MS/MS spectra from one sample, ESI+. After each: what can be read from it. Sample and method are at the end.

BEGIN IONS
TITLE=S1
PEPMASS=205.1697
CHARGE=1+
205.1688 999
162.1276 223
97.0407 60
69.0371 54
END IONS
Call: C13H21N2+; most likely C13H20N2 as [M+H]+. No structure assigned. Retention time: 0.1 min.
Assigned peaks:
- 205.1688 C13H21N2+ (precursor)
- 162.1276 C11H16N+ (C2H5N lost)

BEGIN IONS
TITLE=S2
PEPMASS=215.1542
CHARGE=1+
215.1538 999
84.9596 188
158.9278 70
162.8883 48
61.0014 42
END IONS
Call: Best ion formula, uncertain: C14H19N2+. Another ion of the same compound would help confirm this. Retention time: 0.1 min.

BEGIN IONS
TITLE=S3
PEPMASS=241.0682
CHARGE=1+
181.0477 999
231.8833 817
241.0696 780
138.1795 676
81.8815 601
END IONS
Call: Best ion formula, uncertain: C9H14NaO6+. Retention time: 7.8 min.

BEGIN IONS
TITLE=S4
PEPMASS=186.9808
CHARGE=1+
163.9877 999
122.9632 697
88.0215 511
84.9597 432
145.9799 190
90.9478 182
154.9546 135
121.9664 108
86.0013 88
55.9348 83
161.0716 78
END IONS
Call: Likely inorganic or metal-containing ion. Retention time: 12.0 min.

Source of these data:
Mass spectrometer: Q Exactive
Method: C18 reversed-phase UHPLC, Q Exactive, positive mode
Run type: blank
Dataset: SEED - Rat Cecum
